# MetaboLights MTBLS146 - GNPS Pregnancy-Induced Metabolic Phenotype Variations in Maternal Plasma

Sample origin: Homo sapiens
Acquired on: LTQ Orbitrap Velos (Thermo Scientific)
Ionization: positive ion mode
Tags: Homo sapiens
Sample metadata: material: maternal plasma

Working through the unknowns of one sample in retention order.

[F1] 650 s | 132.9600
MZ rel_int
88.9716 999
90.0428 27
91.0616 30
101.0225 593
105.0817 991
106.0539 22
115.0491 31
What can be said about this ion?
Likely inorganic or metal-containing ion. A better scan would help confirm this.

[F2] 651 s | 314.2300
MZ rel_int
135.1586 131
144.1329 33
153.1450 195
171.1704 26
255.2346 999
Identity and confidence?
Tentative composition C17H32NO4+. A better scan would help confirm this. Some main peaks are unassigned, so the spectrum may be mixed.

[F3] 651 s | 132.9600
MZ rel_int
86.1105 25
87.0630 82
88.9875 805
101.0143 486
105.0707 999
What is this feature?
Likely inorganic or metal-containing ion. A better scan would help confirm this.

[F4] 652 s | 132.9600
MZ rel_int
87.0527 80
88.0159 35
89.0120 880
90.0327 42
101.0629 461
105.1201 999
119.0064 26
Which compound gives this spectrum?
Likely inorganic or metal-containing ion. A better scan would help confirm this.

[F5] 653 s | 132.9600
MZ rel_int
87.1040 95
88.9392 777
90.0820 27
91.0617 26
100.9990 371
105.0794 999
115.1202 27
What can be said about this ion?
Likely inorganic or metal-containing ion. A better scan would help confirm this.

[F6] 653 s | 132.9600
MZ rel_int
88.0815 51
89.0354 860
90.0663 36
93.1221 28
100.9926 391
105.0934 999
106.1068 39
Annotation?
Likely inorganic or metal-containing ion. A better scan would help confirm this.

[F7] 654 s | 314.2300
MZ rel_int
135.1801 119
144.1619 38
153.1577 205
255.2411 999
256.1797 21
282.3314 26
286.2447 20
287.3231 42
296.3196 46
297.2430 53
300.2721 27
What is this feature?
Tentative composition C17H32NO4+. A better scan would help confirm this. Some main peaks are unassigned, so the spectrum may be mixed.

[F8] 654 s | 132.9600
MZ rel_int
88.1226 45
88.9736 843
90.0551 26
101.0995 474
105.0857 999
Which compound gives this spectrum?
Likely inorganic or metal-containing ion. A better scan would help confirm this.
